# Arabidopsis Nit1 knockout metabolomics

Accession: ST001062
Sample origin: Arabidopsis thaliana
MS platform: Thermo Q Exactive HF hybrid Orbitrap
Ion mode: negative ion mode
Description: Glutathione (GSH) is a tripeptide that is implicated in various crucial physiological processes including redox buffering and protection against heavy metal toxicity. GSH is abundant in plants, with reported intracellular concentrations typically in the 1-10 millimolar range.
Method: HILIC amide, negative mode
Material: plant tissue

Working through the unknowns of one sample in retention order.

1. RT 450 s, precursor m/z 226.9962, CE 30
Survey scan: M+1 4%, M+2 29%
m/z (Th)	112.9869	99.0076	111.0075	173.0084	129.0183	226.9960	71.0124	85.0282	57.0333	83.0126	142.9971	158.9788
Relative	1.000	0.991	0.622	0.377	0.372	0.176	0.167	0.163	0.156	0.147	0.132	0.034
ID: Ion C6H8ClO7-, likely [M-H]- of C6H9ClO7; structure open. (p = 0.81).
Peak formulas, by exact mass: 57.0333 = C3H5O-; 71.0124 = C3H3O2-; 83.0126 = C4H3O2-; 85.0282 = C4H5O2-; 99.0076 = C4H3O3-; 111.0075 = C5H3O3-; 112.9869 = C4HO4-; 129.0183 = C5H5O4- (CH3ClO3 lost); 142.9971 = C5H3O5- (CH5ClO2 lost); 173.0084 = C6H5O6- (H3ClO lost); 226.9960 = precursor
Ranked candidates: O=C1OC(C(O)CO)C2(O)OC12O as [M+Cl]- (0.08); 5-[(1S)-1,2-dihydroxyethyl]-4-hydroperoxyoxolane-2,3-dione, O=C1OC(C(O)CO)C(OO)C1=O as [M+Cl]- (0.07); 5-[(1S)-1,2-dihydroxyethyl]-3,3-dihydroxyoxolane-2,4-dione, O=C1OC(C(O)CO)C(=O)C1(O)O as [M+Cl]- (0.06); O=C(O)C(O)C(O)C(Cl)C(O)C(=O)O as [M-H]- (in silico) (0.04); other (0.75)

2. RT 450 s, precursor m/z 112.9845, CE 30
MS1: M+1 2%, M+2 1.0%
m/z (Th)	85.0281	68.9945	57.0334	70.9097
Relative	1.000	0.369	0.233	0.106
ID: Ion formula C2F3O2-; adduct and structure open. Some main peaks are unassigned, so the spectrum may be mixed.

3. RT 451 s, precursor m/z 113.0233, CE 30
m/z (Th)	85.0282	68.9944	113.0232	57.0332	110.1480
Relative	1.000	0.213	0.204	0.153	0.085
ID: Ion C5H5O3-, likely [M-H]- of C5H6O3; structure open. (p = 0.88) The spectrum may be mixed.
Peak formulas, by exact mass: 57.0332 = C3H5O- (C2O2 lost); 85.0282 = C4H5O2- (CO lost); 113.0232 = precursor
Ranked candidates for C5H6O3 [M-H]-: CC1=C(O)C(=O)CO1 (0.39); 2-methyloxolane-3,4-dione, CC1OCC(=O)C1=O (0.06); 3-hydroxy-2H-pyran-5-one, O=C1C=C(O)COC1 (0.04); other (0.51)

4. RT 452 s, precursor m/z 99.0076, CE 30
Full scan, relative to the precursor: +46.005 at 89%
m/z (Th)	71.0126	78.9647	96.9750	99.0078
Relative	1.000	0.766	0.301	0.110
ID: Ion formula C4H3O3-; adduct and structure open.

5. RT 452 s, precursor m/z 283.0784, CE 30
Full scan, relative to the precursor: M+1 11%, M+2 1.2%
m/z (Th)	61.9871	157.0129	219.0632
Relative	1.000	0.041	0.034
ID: Candidate ion formulas, none certain: C8H15N2O9- (75% of fragment height).

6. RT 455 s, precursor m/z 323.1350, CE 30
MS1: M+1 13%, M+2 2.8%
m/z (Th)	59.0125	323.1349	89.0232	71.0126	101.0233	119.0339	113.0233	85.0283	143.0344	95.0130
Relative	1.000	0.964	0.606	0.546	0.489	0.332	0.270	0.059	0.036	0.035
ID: Candidate ion formulas, none certain: C13H23O9- (100% of fragment height); C14H27O4S2- (100% of fragment height); C14H19N4O5- (100% of fragment height). Under C13H23O9-: fragment formulas: 119.0339 C4H7O4-, 113.0233 C5H5O3-, 101.0233 C4H5O3-, 89.0232 C3H5O3-, 85.0283 C4H5O2-, 71.0126 C3H3O2-, 59.0125 C2H3O2-.

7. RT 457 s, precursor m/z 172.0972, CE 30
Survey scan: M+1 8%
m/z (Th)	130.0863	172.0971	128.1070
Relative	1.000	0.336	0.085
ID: [M-H]- of C8H15NO3; a weak lead is N-acetyl-l-leucine, CC(=O)NC(CC(C)C)C(=O)O or something close to it. Class: Carboxylic acids and derivatives. (p = 0.52).
Peak formulas, by exact mass: 128.1070 = C7H14NO- (CO2 lost); 130.0863 = C6H12NO2- (C2H2O lost); 172.0971 = precursor
Ranked candidates for C8H15NO3 [M-H]-: N-acetyl-l-leucine, CC(=O)NC(CC(C)C)C(=O)O (0.52); N-Acetyl-allo-isoleucine, CCC(C)C(NC(C)=O)C(=O)O (0.19); other (0.29)

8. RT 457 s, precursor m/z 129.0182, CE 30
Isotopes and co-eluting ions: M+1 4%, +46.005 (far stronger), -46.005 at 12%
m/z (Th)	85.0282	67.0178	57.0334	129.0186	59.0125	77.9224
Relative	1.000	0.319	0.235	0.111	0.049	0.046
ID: Tentative composition C5H5O4-. (p = 0.90).
Peak formulas, by exact mass: 57.0334 = C3H5O- (C2O3 lost); 59.0125 = C2H3O2- (C3H2O2 lost); 67.0178 = C4H3O- (CH2O3 lost); 85.0282 = C4H5O2- (CO2 lost); 129.0186 = precursor

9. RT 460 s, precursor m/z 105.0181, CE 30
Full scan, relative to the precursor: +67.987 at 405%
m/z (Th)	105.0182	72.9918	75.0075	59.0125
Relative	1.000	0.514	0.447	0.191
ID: Tentative composition C3H5O4-. (p = 0.85).
Peak formulas, by exact mass: 59.0125 = C2H3O2- (CH2O2 lost); 72.9918 = C2HO3- (CH4O lost); 75.0075 = C2H3O3- (CH2O lost); 105.0182 = precursor

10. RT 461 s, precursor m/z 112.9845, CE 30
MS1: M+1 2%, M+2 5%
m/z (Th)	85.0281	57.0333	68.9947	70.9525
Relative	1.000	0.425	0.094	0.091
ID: Ion formula C2F3O2-; adduct and structure open. Some main peaks are unassigned, so the spectrum may be mixed.

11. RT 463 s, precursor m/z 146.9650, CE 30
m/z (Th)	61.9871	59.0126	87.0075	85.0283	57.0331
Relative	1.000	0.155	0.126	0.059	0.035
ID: Unassigned.

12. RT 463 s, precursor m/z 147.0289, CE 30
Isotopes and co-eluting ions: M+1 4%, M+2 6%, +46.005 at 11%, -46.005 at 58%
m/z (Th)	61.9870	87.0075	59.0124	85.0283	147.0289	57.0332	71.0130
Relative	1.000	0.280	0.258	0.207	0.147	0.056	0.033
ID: Ion formula C5H7O5-; adduct and structure open. Some main peaks are unassigned, so the spectrum may be mixed.

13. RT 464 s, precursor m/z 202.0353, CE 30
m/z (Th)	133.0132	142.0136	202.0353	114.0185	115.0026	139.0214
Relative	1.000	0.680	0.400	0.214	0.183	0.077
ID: Tentative composition C7H8NO6-. A better scan would help confirm this. (p = 0.72) The spectrum may be mixed.
Peak formulas, by exact mass: 114.0185 = C4H4NO3- (C3H4O3 lost); 115.0026 = C4H3O4- (C3H5NO2 lost); 133.0132 = C4H5O5- (C3H3NO lost); 142.0136 = C5H4NO4- (C2H4O2 lost); 202.0353 = precursor

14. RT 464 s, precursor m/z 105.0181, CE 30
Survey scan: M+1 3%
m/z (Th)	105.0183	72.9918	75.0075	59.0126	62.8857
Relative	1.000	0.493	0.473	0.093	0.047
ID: Tentative composition C3H5O4-. (p = 0.85).
Peak formulas, by exact mass: 59.0126 = C2H3O2- (CH2O2 lost); 72.9918 = C2HO3- (CH4O lost); 75.0075 = C2H3O3- (CH2O lost); 105.0183 = precursor

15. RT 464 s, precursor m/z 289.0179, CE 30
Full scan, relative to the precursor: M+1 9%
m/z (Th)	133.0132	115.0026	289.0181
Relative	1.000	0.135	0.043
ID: Tentative composition C10H9O10-. (p = 0.56).
Peak formulas, by exact mass: 115.0026 = C4H3O4-; 133.0132 = C4H5O5-; 289.0181 = precursor
Ranked candidates for C10H10O10 [M-H]-: O=CCC1(O)CC(=O)OC(C(=O)O)CC(=O)OOC1=O (0.10); 1,4,7,10,13-pentaoxacyclopentadecane-2,5,8,11,14-pentone, O=C1COC(=O)COC(=O)COC(=O)COC(=O)CO1 (0.04); other (0.86)
